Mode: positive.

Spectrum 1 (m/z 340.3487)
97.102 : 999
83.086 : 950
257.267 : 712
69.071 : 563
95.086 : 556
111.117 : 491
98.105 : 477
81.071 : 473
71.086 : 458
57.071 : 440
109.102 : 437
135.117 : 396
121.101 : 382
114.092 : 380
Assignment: Fragments with one fitting formula: 135.117 C10H15+, 121.101 C9H13+, 114.092 C6H12NO+, 111.117 C8H15+, 109.102 C8H13+, 97.102 C7H13+, 95.086 C7H11+, 83.086 C6H11+, 81.071 C6H9+, 71.086 C5H11+, 69.071 C5H9+, 57.071 C4H9+. No formula scored well. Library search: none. Eluted at 424 s.

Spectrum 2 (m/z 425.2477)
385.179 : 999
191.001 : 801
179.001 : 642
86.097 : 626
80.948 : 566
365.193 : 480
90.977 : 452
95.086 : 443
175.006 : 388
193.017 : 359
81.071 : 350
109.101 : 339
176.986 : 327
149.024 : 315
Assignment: Fragments with one fitting formula: 109.101 C8H13+, 95.086 C7H11+, 86.097 C5H12N+, 81.071 C6H9+. No formula scored well. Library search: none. Eluted at 444 s.

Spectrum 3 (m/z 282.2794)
231.900 : 999
259.896 : 587
236.879 : 558
282.280 : 555 "precursor"
254.917 : 553
97.102 : 463 "C7H13+ loss of C11H23NO"
83.086 : 442 "C6H11+ loss of C12H25NO"
95.086 : 328 "C7H11+ loss of C11H25NO"
111.117 : 275 "C8H15+ loss of C10H21NO"
81.071 : 265 "C6H9+"
135.117 : 263 "C10H15+ loss of C8H21NO"
69.071 : 249 "C5H9+"
109.102 : 247 "C8H13+ loss of C10H23NO"
121.101 : 237 "C9H13+ loss of C9H23NO"
Assignment: The ion is C18H36NO+. Likely class: Fatty Acyls. Confidence 0.97. Eluted at 452 s.

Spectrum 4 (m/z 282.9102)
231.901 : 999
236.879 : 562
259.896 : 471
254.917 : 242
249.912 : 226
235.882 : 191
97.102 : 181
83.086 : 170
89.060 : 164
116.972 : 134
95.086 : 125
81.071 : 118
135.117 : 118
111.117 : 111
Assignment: Reads as inorganic or metal-containing ion. Confidence 0.80. Eluted at 462 s.

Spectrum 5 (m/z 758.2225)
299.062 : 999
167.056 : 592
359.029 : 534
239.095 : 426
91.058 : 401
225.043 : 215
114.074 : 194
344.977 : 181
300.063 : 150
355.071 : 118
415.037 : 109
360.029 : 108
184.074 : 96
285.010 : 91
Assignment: Reads as siloxane background ion. Confidence 0.95. Eluted at 463 s.

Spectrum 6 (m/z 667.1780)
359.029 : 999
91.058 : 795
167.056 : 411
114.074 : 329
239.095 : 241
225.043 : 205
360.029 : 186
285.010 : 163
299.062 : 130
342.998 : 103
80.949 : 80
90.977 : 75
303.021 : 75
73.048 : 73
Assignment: Reads as siloxane background ion. Confidence 0.95. Eluted at 478 s.

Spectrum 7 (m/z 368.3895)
284.295 : 999 "C18H38NO+ loss of C6H12"
368.388 : 801 "precursor"
285.298 : 155
Assignment: Ion C24H50NO+, likely [M+H]+ of C24H49NO; structure open. Confidence 0.81. Eluted at 502 s.
Candidates for C24H49NO [M+H]+, with the chance of each: N-hexyloctadecanamide, CCCCCCCCCCCCCCCCCC(=O)NCCCCCC: 10%; something else: 90%

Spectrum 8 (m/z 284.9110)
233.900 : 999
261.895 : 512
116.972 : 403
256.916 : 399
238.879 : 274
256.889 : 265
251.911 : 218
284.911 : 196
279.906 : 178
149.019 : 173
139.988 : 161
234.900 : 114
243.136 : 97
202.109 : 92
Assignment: Neutral losses: CO to 256.916. No formula scored well. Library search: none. Eluted at 686 s.

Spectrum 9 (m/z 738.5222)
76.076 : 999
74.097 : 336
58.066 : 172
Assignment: Fragments with one fitting formula: 76.076 C3H10NO+, 74.097 C4H12N+, 58.066 C3H8N+. No formula scored well. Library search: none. Eluted at 715 s.

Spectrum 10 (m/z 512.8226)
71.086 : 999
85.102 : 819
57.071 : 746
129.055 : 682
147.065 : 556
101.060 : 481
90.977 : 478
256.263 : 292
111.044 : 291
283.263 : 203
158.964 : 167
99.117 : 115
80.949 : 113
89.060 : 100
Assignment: Fragments with one fitting formula: 111.044 C6H7O2+, 101.060 C5H9O2+, 99.117 C7H15+, 89.060 C4H9O2+, 85.102 C6H13+, 71.086 C5H11+, 57.071 C4H9+. No formula scored well. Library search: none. Eluted at 727 s.

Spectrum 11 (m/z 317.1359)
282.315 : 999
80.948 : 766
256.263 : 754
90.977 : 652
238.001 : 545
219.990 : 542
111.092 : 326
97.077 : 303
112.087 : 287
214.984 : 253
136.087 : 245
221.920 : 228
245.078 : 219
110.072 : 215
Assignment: Fragments with one fitting formula: 136.087 C7H10N3+, 112.087 C5H10N3+, 111.092 C6H11N2+, 110.072 C5H8N3+, 97.077 C5H9N2+. No formula scored well. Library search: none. Eluted at 732 s.

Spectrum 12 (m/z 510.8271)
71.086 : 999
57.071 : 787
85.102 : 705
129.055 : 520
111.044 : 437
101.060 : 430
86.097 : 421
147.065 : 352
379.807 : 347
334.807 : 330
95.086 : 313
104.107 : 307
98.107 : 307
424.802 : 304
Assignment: Fragments with one fitting formula: 111.044 C6H7O2+, 104.107 C5H14NO+, 101.060 C5H9O2+, 95.086 C7H11+, 86.097 C5H12N+, 85.102 C6H13+, 71.086 C5H11+, 57.071 C4H9+. No formula scored well. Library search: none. Eluted at 757 s.

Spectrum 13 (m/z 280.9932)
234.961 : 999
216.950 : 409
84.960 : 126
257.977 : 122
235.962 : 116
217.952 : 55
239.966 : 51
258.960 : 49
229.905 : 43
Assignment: Reads as inorganic or metal-containing ion. Confidence 0.80. Eluted at 758 s.

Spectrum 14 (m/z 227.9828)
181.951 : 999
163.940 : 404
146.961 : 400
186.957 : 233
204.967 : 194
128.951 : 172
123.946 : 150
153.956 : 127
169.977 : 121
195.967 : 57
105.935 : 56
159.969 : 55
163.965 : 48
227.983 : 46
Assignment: Reads as inorganic or metal-containing ion. Confidence 0.80. Eluted at 760 s.

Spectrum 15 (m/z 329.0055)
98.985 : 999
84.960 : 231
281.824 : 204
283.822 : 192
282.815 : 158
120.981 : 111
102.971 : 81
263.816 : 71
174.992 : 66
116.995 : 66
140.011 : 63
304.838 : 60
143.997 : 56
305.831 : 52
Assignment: Best ion formula, uncertain: C9H19Cl3O4P+. What was isolated is the M+2 isotope of that ion. Confidence 0.67. Eluted at 765 s.

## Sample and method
MS platform: Q Exactive Plus
Run details: run type: pooled QC
Study: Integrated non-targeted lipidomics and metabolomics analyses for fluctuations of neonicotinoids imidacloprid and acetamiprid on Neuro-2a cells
